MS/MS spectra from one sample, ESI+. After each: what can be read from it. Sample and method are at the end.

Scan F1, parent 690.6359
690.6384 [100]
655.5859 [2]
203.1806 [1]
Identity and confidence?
The ion is C42H85NNaO4+. Another ion of the same compound would help confirm this. Retention time: 8.7 min.

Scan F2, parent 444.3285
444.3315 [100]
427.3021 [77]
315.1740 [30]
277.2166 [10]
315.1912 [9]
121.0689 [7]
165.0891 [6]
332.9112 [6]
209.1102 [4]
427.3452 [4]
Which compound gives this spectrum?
Precursor loses NH3 to 427.3021. Best ion formula, uncertain: C24H46NO6+. A better scan would help confirm this. Retention time: 7.0 min.

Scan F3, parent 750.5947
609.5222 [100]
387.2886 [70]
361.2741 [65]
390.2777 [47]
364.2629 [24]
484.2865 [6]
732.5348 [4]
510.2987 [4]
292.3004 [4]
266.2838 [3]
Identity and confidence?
Assigned ions: 609.5222 C34H74O6P+, 387.2886 C25H39O3+, 361.2741 C23H37O3+. A weak lead: PE O-36:0;O, C41H84NO8P, [M+H]+. (p = 0.60). Retention time: 6.7 min.

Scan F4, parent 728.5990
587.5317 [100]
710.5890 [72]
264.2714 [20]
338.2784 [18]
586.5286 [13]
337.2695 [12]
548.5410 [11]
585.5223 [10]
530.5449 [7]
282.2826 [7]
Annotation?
Precursor loses H2O to 710.5890, C6H12O6 to 548.5410. Best ion formula, uncertain: C42H82NO8+. Retention time: 6.8 min.

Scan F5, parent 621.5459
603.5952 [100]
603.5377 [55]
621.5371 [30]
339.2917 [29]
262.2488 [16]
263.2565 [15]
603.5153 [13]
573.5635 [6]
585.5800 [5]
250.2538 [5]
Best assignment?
Precursor loses H2O to 603.5377. Peaks explained: 603.5377 C39H71O4+, 339.2917 C21H39O3+. Best ion formula, uncertain: C39H73O5+. Retention time: 8.1 min.

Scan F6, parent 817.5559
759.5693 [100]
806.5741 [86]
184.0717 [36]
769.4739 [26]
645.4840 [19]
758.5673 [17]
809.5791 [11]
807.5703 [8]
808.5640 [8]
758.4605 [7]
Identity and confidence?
Best ion formula, uncertain: C45H80NNaO8P+. The selected precursor is its M+1 isotope peak. Retention time: 6.1 min.

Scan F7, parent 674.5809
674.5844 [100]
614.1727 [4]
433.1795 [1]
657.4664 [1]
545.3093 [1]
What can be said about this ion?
Best ion formula, uncertain: C41H81KNO3+. Another ion of the same compound would help confirm this. Retention time: 8.7 min.

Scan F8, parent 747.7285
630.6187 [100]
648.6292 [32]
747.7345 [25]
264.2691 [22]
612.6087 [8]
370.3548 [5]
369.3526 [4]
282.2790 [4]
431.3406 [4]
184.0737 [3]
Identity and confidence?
Peaks explained: 648.6292 C42H82NO3+, 630.6187 C42H80NO2+. A weak lead: Cer 48:3;O2, C48H91NO3, [M+NH4]+. (p = 0.64). Retention time: 8.5 min.

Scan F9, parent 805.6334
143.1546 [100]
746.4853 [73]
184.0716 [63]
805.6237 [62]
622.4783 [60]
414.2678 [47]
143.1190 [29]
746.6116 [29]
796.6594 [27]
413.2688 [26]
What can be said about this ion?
By mass alone: 143.1546 C8H19N2+, 143.1190 C7H15N2O+. Retention time: 7.6 min.

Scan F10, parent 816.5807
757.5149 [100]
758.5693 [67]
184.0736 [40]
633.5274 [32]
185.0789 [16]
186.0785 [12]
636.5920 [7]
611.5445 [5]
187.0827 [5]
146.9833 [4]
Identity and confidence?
Ion C46H84NNaO7P+, likely [M+Na]+ of C46H84NO7P; structure open. Class: Glycerophospholipids. (p = 0.75). Retention time: 7.3 min.

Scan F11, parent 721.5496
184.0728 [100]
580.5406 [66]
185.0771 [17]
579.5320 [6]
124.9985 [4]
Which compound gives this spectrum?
Fragment formulas: 579.5320 C37H71O4+, 184.0728 C5H15NO4P+. Ion C38H78N2O8P+, likely [M+H]+ of C38H77N2O8P; structure open. Class: Glycerophospholipids. (p = 0.85). Retention time: 7.1 min.

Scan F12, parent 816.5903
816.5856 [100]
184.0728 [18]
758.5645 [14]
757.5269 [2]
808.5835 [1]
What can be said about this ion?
Probably PC O-40:8, C48H82NO7P, as [M+H]+. (p = 0.72). Retention time: 6.6 min.

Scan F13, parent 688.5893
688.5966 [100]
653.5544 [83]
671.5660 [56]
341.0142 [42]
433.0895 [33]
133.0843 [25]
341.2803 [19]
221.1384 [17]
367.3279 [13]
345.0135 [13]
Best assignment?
Precursor loses NH3 to 671.5660, H2O + NH3 to 653.5544. Best ion formula, uncertain: C43H78NO5+. A better scan would help confirm this. Retention time: 8.1 min.

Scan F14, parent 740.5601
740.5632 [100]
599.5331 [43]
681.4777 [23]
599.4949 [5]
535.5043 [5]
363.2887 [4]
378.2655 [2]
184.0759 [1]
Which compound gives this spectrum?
Peaks explained: 378.2655 C22H36NO4+, 363.2887 C23H39O3+. Best ion formula, uncertain: C42H79NO7P+. Class: Glycerophospholipids. (p = 0.86). Retention time: 7.1 min.

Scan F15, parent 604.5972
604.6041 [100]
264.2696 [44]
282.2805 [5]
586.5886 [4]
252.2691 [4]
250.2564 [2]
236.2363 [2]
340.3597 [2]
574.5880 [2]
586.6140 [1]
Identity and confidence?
Assigned ions: 586.5886 C40H76NO+, 282.2805 C18H36NO+, 264.2696 C18H34N+. Probably Cer 40:1;O2, C40H79NO3, as [M+H-H2O]+. (p = 0.76). Retention time: 8.4 min.

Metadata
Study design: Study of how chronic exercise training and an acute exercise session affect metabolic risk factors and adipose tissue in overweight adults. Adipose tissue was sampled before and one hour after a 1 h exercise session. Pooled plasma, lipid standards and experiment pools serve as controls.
Method: QTOF positive mode
Run type: pooled QC
Dataset: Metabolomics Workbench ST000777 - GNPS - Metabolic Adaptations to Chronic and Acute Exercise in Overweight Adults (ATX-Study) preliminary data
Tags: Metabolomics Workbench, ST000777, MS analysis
